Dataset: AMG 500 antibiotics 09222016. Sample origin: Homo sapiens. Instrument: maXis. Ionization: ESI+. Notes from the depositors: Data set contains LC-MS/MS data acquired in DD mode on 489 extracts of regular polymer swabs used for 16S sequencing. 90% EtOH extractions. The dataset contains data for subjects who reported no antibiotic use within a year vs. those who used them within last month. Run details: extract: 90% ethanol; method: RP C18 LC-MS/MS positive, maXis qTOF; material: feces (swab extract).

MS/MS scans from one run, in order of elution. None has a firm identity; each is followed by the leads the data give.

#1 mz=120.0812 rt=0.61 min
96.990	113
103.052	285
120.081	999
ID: Ion formula C8H10N+; adduct and structure open. A better scan would help confirm this.

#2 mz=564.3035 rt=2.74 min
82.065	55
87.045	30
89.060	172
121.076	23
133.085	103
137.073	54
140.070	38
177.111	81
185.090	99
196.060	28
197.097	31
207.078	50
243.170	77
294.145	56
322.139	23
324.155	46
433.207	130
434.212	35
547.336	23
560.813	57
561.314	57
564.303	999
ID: Low-mass fragments fit 121.076 C7H9N2+, 89.060 C4H9O2+, 82.065 C5H8N+.

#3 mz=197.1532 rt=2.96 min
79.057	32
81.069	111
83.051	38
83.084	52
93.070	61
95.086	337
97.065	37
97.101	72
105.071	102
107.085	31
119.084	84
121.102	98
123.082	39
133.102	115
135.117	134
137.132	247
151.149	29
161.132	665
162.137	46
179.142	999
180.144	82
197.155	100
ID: Ion formula C12H21O2+; adduct and structure open. This ion alone may not settle the call. Confidence 0.96.
Assigned peaks: 81.069 C6H9+ loss of C6H12O2 | 93.070 C7H9+ loss of C5H12O2 | 95.086 C7H11+ loss of C5H10O2 | 97.101 C7H13+ loss of C5H8O2 | 133.102 C10H13+ loss of C2H8O2 | 135.117 C10H15+ loss of C2H6O2 | 137.132 C10H17+ loss of C2H4O2 | 161.132 C12H17+ loss of 2 H2O | 197.155 C12H21O2+ precursor

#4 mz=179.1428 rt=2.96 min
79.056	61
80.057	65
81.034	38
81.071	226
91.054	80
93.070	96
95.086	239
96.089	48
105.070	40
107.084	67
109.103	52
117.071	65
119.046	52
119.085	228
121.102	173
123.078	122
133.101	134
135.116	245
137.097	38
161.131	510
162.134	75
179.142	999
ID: Ion formula C12H19O+; adduct and structure open. A better scan would help confirm this. Confidence 0.97.
Possible structures for C12H18O [M+H]+ (probability): 1-(4,7,7-trimethyl-3-bicyclo[4.1.0]hept-4-enyl)ethanone, CC(=O)C1CC2C(C=C1C)C2(C)C (0.04) | 6,6-dimethyl-10-methylidene-1-oxaspiro[4.5]dec-3-ene, C=C1CCCC(C)(C)C12C=CCO2 (0.04) | 1-(2,4,6,6-tetramethylcyclohexa-1,3-dien-1-yl)ethanone, CC(=O)C1=C(C)C=C(C)CC1(C)C (0.04) | something else (0.88)
Assigned peaks: 81.034 C5H5O+ loss of C7H14 | 91.054 C7H7+ loss of C5H12O | 93.070 C7H9+ loss of C5H10O | 95.086 C7H11+ loss of C5H8O | 105.070 C8H9+ loss of C4H10O | 117.071 C9H9+ loss of C3H10O | 119.085 C9H11+ loss of C3H8O | 121.102 C9H13+ loss of C3H6O | 133.101 C10H13+ loss of C2H6O | 135.116 C10H15+ loss of C2H4O | 179.142 C12H19O+ precursor

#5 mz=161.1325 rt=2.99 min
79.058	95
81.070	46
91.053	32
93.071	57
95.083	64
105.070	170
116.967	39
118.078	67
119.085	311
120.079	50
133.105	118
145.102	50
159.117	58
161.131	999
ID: Losses from the precursor: C3H6 to 119.085, C4H8 to 105.070, C5H8 to 93.071. Low-mass fragments fit 159.117 C12H15+, 145.102 C11H13+, 119.085 C9H11+, 105.070 C8H9+, 81.070 C6H9+.

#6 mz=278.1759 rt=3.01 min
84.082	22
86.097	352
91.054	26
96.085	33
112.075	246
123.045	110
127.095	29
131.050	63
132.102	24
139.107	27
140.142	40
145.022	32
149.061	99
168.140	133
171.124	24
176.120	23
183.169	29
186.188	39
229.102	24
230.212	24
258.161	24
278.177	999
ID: Low-mass fragments fit 171.124 C7H15N4O+, 132.102 C6H14NO2+, 91.054 C7H7+, 86.097 C5H12N+.

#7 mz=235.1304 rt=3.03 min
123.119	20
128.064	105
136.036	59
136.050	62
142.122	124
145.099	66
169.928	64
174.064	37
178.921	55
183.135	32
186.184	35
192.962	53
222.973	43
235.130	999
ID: Tentative composition C12H20NaO3+. Possibly formed in the source.

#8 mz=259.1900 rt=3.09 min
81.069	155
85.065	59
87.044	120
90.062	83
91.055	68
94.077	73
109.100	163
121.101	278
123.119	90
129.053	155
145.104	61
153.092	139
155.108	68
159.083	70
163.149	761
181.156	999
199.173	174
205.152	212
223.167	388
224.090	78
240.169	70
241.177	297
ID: Tentative composition C14H27O4+.
